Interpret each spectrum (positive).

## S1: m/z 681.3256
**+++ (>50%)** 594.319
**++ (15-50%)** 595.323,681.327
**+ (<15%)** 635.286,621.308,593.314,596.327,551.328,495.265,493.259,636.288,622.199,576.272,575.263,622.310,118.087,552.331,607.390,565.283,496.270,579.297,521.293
Precursor loses C2H6O to 635.286, C2H4O2 to 621.308. Small ions: 118.087 C5H12NO2+. No confident formula. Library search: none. Retention 1117 s.

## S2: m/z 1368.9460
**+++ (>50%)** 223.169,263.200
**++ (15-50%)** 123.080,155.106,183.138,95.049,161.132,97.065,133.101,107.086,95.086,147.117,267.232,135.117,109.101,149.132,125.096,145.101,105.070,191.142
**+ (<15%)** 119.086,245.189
Small ions: 145.101 C11H13+, 135.117 C10H15+, 119.086 C9H11+, 109.101 C8H13+, 107.086 C8H11+, 105.070 C8H9+, 97.065 C6H9O+, 95.086 C7H11+, 95.049 C6H7O+. No confident formula. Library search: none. Retention 1118 s.

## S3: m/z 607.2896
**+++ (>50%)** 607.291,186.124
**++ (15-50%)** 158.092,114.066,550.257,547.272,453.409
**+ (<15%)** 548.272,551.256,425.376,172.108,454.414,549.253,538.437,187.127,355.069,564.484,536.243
Precursor loses C2H4O2 to 547.272. Small ions: 114.066 C4H8N3O+. No confident formula. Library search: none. Retention 1120 s.

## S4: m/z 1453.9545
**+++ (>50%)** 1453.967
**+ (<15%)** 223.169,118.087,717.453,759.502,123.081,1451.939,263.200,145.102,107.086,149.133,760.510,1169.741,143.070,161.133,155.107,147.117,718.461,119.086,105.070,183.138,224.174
Small ions: 161.133 C12H17+, 149.133 C11H17+, 147.117 C11H15+, 145.102 C11H13+, 119.086 C9H11+, 118.087 C5H12NO2+, 107.086 C8H11+, 105.070 C8H9+. No confident formula. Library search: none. Retention 1122 s.

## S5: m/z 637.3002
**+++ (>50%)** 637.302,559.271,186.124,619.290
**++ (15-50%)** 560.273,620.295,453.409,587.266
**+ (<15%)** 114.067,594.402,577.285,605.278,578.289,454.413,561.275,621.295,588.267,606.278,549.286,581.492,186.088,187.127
Precursor loses H2O to 619.290, CH4O to 605.278. Small ions: 114.067 C4H8N3O+. No confident formula. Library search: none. Retention 1126 s.

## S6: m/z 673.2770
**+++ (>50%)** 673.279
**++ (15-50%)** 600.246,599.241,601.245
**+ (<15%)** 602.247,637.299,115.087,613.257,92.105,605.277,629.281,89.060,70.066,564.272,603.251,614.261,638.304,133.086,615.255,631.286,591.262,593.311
Precursor loses C2H4O2 to 613.257. Small ions: 133.086 C6H13O3+, 115.087 C5H11N2O+, 89.060 C4H9O2+, 70.066 C4H8N+. No confident formula. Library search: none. Retention 1128 s.

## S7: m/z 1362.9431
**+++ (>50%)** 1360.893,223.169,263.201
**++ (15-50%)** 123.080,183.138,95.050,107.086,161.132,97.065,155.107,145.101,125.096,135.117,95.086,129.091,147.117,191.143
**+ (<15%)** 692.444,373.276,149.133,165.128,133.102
Small ions: 165.128 C11H17O+, 149.133 C11H17+, 147.117 C11H15+, 145.101 C11H13+, 135.117 C10H15+, 133.102 C10H13+, 107.086 C8H11+, 97.065 C6H9O+, 95.086 C7H11+, 95.050 C6H7O+. No confident formula. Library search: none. Retention 1136 s.

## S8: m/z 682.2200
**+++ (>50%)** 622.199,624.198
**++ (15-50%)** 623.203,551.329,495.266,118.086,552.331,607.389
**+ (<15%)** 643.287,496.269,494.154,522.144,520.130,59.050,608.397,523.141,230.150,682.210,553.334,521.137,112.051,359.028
Small ions: 118.086 C5H12NO2+, 59.050 C3H7O+. No confident formula. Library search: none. Retention 1138 s.

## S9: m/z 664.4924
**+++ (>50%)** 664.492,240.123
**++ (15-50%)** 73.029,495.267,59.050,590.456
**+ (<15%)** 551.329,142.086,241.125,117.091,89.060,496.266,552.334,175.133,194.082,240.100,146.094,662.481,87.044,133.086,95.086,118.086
Small ions: 117.091 C6H13O2+, 95.086 C7H11+, 89.060 C4H9O2+, 87.044 C4H7O2+, 73.029 C3H5O2+, 59.050 C3H7O+. No confident formula. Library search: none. Retention 1142 s.

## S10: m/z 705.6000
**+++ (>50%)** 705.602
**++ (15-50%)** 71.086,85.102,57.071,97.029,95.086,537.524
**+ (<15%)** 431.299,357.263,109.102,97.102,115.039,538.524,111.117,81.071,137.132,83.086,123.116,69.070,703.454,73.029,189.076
Small ions: 115.039 C5H7O3+, 111.117 C8H15+, 109.102 C8H13+, 97.102 C7H13+, 97.029 C5H5O2+, 95.086 C7H11+, 85.102 C6H13+, 83.086 C6H11+, 81.071 C6H9+, 73.029 C3H5O2+, 71.086 C5H11+, 69.070 C5H9+, 57.071 C4H9+. No confident formula. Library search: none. Retention 1148 s.

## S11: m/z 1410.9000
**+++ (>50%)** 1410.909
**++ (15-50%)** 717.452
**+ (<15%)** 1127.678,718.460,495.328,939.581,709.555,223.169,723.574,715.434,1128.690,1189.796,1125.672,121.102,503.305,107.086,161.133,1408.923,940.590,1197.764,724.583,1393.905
Small ions: 161.133 C12H17+, 121.102 C9H13+, 107.086 C8H11+. No confident formula. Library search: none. Retention 1151 s.

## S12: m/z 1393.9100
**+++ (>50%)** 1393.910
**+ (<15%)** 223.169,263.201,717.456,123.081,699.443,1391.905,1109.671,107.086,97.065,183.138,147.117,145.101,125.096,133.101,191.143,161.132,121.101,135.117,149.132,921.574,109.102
Best ion formula, uncertain: C78H130NaO19+. This ion alone may not settle the call. Retention 1154 s.
Annotated peaks: m/z 97.065 C6H9O+ | m/z 107.086 C8H11+ | m/z 109.102 C8H13+ | m/z 121.101 C9H13+ | m/z 123.081 C8H11O+ | m/z 125.096 C8H13O+ | m/z 133.101 C10H13+ | m/z 135.117 C10H15+ | m/z 145.101 C11H13+ | m/z 147.117 C11H15+ | m/z 149.132 C11H17+ | m/z 161.132 C12H17+ | m/z 183.138 C11H19O2+ | m/z 263.201 C17H27O2+

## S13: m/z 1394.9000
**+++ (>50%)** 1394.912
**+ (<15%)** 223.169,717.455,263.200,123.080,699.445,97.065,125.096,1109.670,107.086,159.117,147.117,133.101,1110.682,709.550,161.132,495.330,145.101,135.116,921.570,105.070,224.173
Small ions: 125.096 C8H13O+, 107.086 C8H11+, 105.070 C8H9+, 97.065 C6H9O+. No confident formula. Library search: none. Retention 1154 s.

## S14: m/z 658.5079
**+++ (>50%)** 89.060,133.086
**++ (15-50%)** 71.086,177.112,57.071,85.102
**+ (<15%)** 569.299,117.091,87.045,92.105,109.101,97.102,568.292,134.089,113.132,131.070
[M+NH4]+ of C33H68O11; a weak lead is C13-Alcohol-10-ethoxylate, CCCCCCCCCCCCCOCCOCCOCCOCCOCCOCCOCCOCCOCCOCCO or something close to it. Likely class: Organooxygen compounds. Retention 1158 s.
Annotated peaks: m/z 57.071 C4H9+ | m/z 71.086 C5H11+ | m/z 85.102 C6H13+ | m/z 87.045 C4H7O2+ | m/z 89.060 C4H9O2+ | m/z 97.102 C7H13+ | m/z 109.101 C8H13+ | m/z 117.091 C6H13O2+ | m/z 133.086 C6H13O3+
Ranked candidates for C33H68O11 [M+NH4]+: 38% C13-Alcohol-10-ethoxylate, CCCCCCCCCCCCCOCCOCCOCCOCCOCCOCCOCCOCCOCCOCCO | 4% CC(C)CCCCCCCCCCOCCOCCOCCOCCOCCOCCOCCOCCOCCOCCO | 58% not listed

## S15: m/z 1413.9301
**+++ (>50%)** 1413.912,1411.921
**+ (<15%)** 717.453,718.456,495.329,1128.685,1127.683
[M+Na]+ of C78H132O20; a weak lead is COC1CC(C)OC(CCC(C)C(O)C(C)C2OC(=O)C=CC(C)=CCC(O)CC3C=CCC(CC(OC)C(C)C(O)CC(O)C(C)C(C(C)C(O)C(C)CCC4CC(OC)CC(C)O4)OC(=O)C=CC(C)=CCC(O)CC4C=CC(CO4)CC(OC)C(C)C(O)CC(O)C2C)O3)C1 or something close to it. What was isolated is the M+2 isotope of that ion. Retention 1159 s.

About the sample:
Sample origin: Theonella swinhoei
Instrument: Q Exactive
Preparation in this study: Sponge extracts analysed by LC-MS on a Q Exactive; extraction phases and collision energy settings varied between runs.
Study design: Extracts of Theonella swinhoei (white chemotype) sponges from Israel and Japan were analysed by LC-MS to study production of theonellamide peptides. Runs cover whole sponge, separated cell fractions and different extraction or acquisition settings.
Material: sponge tissue
Data set: Theonella swinhoei (white chemotype)
